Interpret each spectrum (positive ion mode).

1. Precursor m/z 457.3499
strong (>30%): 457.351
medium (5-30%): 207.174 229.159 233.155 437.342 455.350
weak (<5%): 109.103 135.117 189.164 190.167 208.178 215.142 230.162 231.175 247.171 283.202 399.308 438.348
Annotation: Tentative composition C24H50NaO6+. Another ion of the same compound would help confirm this. Retention 457 s.

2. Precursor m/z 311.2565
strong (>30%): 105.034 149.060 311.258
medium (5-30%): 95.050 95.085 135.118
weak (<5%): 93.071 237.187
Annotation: Ranked ion formulas (unconfirmed): C19H35O3+ (score 0.68, explains 100%). Under C19H35O3+: assigned ions: 237.187 C15H25O2+, 135.118 C10H15+, 105.034 C7H5O+, 95.085 C7H11+, 95.050 C6H7O+, 93.071 C7H9+. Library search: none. Retention 462 s.

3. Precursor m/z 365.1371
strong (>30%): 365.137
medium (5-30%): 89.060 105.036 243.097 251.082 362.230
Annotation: Tentative composition C20H22NaO5+. A better scan would help confirm this. Estimated probability 0.69. Retention 462 s.
Assigned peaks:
- 243.097 C13H16NaO3+
- 365.137 precursor

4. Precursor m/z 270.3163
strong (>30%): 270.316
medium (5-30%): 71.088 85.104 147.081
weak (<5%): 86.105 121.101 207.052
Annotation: Composition C18H40N+; not identified further. A better scan would help confirm this. Retention 466 s.

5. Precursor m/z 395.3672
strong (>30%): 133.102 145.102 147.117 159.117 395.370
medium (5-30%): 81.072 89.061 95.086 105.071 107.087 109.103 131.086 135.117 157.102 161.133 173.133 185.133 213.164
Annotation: Ion C29H47+, likely [M+H-2H2O]+ of C29H50O2; structure open. Class: Steroids and steroid derivatives. Estimated probability 0.90. Retention 466 s.
Assigned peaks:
- 95.086 C7H11+
- 105.071 C8H9+
- 107.087 C8H11+
- 109.103 C8H13+
- 131.086 C10H11+
- 133.102 C10H13+
- 135.117 C10H15+
- 145.102 C11H13+
- 147.117 C11H15+
- 157.102 C12H13+
- 159.117 C12H15+
- 161.133 C12H17+
- 173.133 C13H17+
- 185.133 C14H17+
- 213.164 C16H21+
- 395.370 precursor

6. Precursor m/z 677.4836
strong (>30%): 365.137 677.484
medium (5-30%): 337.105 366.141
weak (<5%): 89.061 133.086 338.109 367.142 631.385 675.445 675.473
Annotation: Tentative composition C34H70NaO11+. Another ion of the same compound would help confirm this. Retention 470 s.

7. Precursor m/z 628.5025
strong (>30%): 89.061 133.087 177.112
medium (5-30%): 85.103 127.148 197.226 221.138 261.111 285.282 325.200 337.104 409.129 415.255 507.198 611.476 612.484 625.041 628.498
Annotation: Tentative composition C32H70NO10+. A better scan would help confirm this. Estimated probability 0.69. Retention 470 s.
Structure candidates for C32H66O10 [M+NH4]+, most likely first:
- CCCCCCCCCCCCCCOCCOCCOCCOCCOCCOCCOCCOCCOCCO, p=30%
- CCCCCCCCOCCOCCOCCOCCOCCOCCOCCOCCOCCOCCCCCC, p=4%
- CCCCCCCOCCOCCOCCOCCOCCOCCOCCOCCOCCOCCCCCCC, p=3%
- other, p=63%
Assigned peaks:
- 85.103 C6H13+
- 89.061 C4H9O2+
- 127.148 C9H19+
- 133.087 C6H13O3+
- 177.112 C8H17O4+
- 197.226 C14H29+
- 221.138 C10H21O5+
- 325.200 C18H29O5+
- 415.255 C18H39O10+
- 611.476 C32H67O10+ loss of NH3
- 628.498 precursor

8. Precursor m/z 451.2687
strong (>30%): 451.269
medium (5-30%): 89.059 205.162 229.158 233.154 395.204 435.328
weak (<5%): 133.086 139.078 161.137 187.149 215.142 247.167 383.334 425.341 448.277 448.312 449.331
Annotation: Ion C23H40NaO7+, likely [M+Na]+ of C23H40O7; structure open. Another ion of the same compound would help confirm this. Estimated probability 0.77. Retention 472 s.
Assigned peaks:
- 89.059 C4H9O2+
- 133.086 C6H13O3+
- 187.149 C14H19+
- 395.204 C19H32NaO7+ loss of C4H8
- 451.269 precursor

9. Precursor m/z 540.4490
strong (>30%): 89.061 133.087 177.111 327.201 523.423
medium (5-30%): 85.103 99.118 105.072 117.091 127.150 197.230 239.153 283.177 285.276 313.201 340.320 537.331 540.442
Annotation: Tentatively CCCCCCCCCCCCCCOCCOCCOCCOCCOCCOCCOCCO or a related isomer (C28H58O8, [M+NH4]+). A better scan would help confirm this. Estimated probability 0.50. Retention 473 s.
Structure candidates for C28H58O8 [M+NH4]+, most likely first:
- CCCCCCCCCCCCCCOCCOCCOCCOCCOCCOCCOCCO, p=50%
- other, p=50%
Assigned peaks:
- 85.103 C6H13+
- 99.118 C7H15+
- 105.072 C8H9+
- 117.091 C6H13O2+
- 127.150 C9H19+
- 285.276 C18H37O2+
- 327.201 C14H31O8+
- 523.423 C28H59O8+ loss of NH3
- 540.442 precursor

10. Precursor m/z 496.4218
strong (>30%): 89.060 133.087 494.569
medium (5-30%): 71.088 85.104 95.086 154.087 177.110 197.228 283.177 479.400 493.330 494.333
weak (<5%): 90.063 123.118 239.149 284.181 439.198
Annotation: Tentative composition C26H58NO7+. A better scan would help confirm this. Retention 473 s.

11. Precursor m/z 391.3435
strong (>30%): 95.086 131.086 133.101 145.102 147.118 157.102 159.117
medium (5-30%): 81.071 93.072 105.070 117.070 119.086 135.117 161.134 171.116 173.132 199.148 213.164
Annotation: Fragments with one fitting formula: 95.086 C7H11+, 81.071 C6H9+. Ranked ion formulas (unconfirmed): C22H47O5+ (score 0.41, explains 96%). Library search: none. Retention 476 s.

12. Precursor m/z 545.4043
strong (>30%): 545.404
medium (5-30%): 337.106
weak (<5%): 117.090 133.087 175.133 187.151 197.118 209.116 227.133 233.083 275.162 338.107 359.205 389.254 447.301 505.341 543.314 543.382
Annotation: Tentative composition C28H58NaO8+. Another ion of the same compound would help confirm this. Retention 476 s.

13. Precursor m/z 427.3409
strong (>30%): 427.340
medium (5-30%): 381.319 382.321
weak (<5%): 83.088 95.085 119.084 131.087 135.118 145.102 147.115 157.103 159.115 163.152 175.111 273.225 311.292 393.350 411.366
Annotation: Mass differences fit H2S to 393.350, CH3NO to 382.321. Fragments with one fitting formula: 135.118 C10H15+. No confident formula. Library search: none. Retention 478 s.

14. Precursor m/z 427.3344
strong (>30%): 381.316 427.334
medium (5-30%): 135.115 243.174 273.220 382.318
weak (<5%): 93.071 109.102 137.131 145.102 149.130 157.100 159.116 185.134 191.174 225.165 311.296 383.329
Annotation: Fragments with one fitting formula: 109.102 C8H13+, 93.071 C7H9+. Ranked ion formulas (unconfirmed): C27H43N2O2+ (score 0.16, explains 93%). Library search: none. Retention 480 s.

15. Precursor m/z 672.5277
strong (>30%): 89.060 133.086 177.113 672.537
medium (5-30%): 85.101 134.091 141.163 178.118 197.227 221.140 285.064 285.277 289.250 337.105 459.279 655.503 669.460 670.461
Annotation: Ion C34H74NO11+, likely [M+NH4]+ of C34H70O11; structure open. Estimated probability 0.70. Retention 483 s.
Structure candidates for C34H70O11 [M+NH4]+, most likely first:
- CCCCCCCCCCCCCCOCCOCCOCCOCCOCCOCCOCCOCCOCCOCCO, p=29%
- CCCCCCCCOCCOCCOCCOCCOCCOCCOCCOCCOCCOCCOCCCCCC, p=3%
- other, p=68%
Assigned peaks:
- 85.101 C6H13+
- 89.060 C4H9O2+
- 133.086 C6H13O3+
- 141.163 C10H21+
- 177.113 C8H17O4+
- 197.227 C14H29+
- 285.277 C18H37O2+
- 289.250 C20H33O+
- 459.279 C20H43O11+
- 655.503 C34H71O11+ loss of NH3

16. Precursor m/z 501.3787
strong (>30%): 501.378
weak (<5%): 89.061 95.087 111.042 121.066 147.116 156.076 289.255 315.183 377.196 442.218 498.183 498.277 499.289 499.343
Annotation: Tentative composition C26H54NaO7+. Another ion of the same compound would help confirm this. Retention 485 s.

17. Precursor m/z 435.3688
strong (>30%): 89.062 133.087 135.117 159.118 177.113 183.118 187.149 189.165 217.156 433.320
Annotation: Tentative composition C24H51O6+. Another ion of the same compound would help confirm this. Estimated probability 0.62. Retention 488 s.
Assigned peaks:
- 135.117 C10H15+
- 159.118 C12H15+
- 187.149 C14H19+
- 189.165 C14H21+
- 217.156 C15H21O+

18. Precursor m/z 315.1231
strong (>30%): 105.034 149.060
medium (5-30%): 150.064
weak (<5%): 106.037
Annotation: Likely Diethylene glycol dibenzoate, O=C(OCCOCCOC(=O)c1ccccc1)c1ccccc1 or a close isomer (C18H18O5, [M+H]+). Estimated probability 0.89. Retention 488 s.
Structure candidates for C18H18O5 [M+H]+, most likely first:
- Diethylene glycol dibenzoate, O=C(OCCOCCOC(=O)c1ccccc1)c1ccccc1, p=42%
- other, p=58%
Assigned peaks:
- 105.034 C7H5O+
- 149.060 C9H9O2+

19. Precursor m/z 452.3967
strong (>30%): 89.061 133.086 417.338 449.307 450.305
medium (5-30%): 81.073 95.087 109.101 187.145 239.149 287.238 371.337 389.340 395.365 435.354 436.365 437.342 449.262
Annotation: Composition C24H54NO6+; not identified further. A better scan would help confirm this. Some main peaks are unassigned, so the spectrum may be mixed. Retention 489 s.

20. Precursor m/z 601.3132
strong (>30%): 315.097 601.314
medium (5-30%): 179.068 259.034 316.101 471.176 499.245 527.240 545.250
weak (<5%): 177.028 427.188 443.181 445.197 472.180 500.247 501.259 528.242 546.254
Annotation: Ion C28H51NaO10P+, likely [M+Na]+ of C28H51O10P; structure open. A better scan would help confirm this. Estimated probability 0.79. Retention 494 s.
Assigned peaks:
- 177.028 C4H11NaO4P+
- 443.181 C19H33NaO8P+
- 471.176 C20H33NaO9P+
- 527.240 C24H41NaO9P+ loss of C4H10O
- 545.250 C24H43NaO10P+ loss of C4H8
- 601.314 precursor

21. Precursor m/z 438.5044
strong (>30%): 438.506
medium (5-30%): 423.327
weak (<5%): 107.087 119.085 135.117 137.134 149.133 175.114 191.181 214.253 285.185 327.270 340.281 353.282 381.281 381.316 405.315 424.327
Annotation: Fragments with one fitting formula: 137.134 C10H17+, 107.087 C8H11+. No confident formula. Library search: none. Retention 495 s.

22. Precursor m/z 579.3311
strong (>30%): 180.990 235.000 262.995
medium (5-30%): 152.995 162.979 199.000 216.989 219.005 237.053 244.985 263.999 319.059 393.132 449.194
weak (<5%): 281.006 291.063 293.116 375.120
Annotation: Ion C28H52O10P+, likely [M+H]+ of C28H51O10P; structure open. A better scan would help confirm this. Estimated probability 0.76. Retention 496 s.
Structure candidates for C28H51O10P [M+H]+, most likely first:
- CCCCOC(=O)CC(C(=O)OCCCC)P(=O)(OCCCC)C(CC(=O)OCCCC)C(=O)OCCCC (in silico), p=13%
- other, p=87%
Assigned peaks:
- 152.995 C3H6O5P+
- 162.979 C4H4O5P+
- 180.990 C4H6O6P+
- 216.989 C7H6O6P+
- 244.985 C8H6O7P+
- 393.132 C16H26O9P+
- 449.194 C20H34O9P+

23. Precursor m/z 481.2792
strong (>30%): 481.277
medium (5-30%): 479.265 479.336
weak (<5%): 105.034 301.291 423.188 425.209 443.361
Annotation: Composition C24H42NaO8+; not identified further. Another ion of the same compound would help confirm this. Retention 496 s.

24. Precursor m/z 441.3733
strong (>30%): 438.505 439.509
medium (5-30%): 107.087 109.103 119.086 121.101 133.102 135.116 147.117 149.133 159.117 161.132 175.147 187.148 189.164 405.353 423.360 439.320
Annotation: Composition C30H49O2+; not identified further. A better scan would help confirm this. Some main peaks are unassigned, so the spectrum may be mixed. Retention 504 s.

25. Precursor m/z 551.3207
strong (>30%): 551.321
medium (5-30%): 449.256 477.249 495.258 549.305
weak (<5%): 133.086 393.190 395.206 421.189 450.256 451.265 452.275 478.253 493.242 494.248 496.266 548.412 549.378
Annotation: Tentative composition C28H48NaO9+. Another ion of the same compound would help confirm this. Estimated probability 0.58. Retention 506 s.
Assigned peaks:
- 133.086 C6H13O3+
- 393.190 C19H30NaO7+
- 477.249 C24H38NaO8+ loss of C4H10O
- 493.242 C24H38NaO9+ loss of C4H10
- 495.258 C24H40NaO9+ loss of C4H8
- 551.321 precursor

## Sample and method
Organism: Homo sapiens
Instrument: maXis
Preparation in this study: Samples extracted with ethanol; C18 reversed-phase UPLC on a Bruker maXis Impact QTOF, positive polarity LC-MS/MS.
Clinical group: healthy late preterm infant
Material: oral cavity swab
Method: C18 RP-UPLC maXis Impact positive mode
